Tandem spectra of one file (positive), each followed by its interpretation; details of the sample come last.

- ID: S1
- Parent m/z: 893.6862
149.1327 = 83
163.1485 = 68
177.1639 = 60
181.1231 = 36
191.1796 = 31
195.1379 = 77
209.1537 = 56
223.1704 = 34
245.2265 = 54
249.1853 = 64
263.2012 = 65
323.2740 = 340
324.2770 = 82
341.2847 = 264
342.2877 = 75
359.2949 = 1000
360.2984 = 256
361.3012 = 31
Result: Ion formula probably C56H93O8+. Estimated probability 0.58. Elutes at 5.1 min.
Peak formulas, by exact mass: 149.1327 = C11H17+; 163.1485 = C12H19+; 177.1639 = C13H21+; 195.1379 = C12H19O2+; 209.1537 = C13H21O2+; 245.2265 = C18H29+; 249.1853 = C16H25O2+; 263.2012 = C17H27O2+; 323.2740 = C24H35+; 341.2847 = C24H37O+; 359.2949 = C24H39O2+
Candidates for C28H46O4 [2M+H]+, with the chance of each: C=COCCOC1CC2C(CCC3CCCCC32C)C2CCC(C(C)CCC(=O)O)C12C (18%); CC(C)C(=O)OC1CCC2(C)C(CCC3C2CCC2(C)C(C(C)CCC(=O)O)CCC32)C1 (7%); none of these (75%)

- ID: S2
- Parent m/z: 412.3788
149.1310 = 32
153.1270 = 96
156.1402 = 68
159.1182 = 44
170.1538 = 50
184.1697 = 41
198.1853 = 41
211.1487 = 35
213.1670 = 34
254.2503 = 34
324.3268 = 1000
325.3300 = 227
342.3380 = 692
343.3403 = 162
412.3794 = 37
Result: Composition C25H50NO3+; not identified further. Elutes at 5.1 min.

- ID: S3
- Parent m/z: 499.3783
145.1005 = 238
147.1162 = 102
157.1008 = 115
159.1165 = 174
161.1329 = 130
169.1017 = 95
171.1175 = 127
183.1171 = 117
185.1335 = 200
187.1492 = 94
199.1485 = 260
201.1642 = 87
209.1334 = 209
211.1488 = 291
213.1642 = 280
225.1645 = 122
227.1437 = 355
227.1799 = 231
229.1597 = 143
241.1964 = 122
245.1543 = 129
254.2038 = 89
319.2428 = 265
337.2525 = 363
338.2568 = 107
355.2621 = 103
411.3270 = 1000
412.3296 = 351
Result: Ion formula probably C32H51O4+. This scan alone may not settle the call. Elutes at 5.2 min.

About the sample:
Mass spectrometer: maXis
Study design: Synthetic mixtures of acyl esters were made by esterification with fatty acids of different chain lengths and analysed by LC-MS/MS to create reference MS/MS spectra. These spectra support reverse metabolomics searches of public data. No biological comparison is designed.
Preparation in this study: Chemically synthesized acyl ester mixtures; LC-MS/MS on Bruker maXis HD Q-ToF, Kinetex polar C18 column, water/acetonitrile with 0.1% formic acid gradient, positive mode.
Method: LC-MS/MS, maXis Q-ToF, positive mode
Material: synthetic acyl ester mixture with fatty acid C4:0
Run type: standard
Dataset: Synthetic mixtures of acyl esters
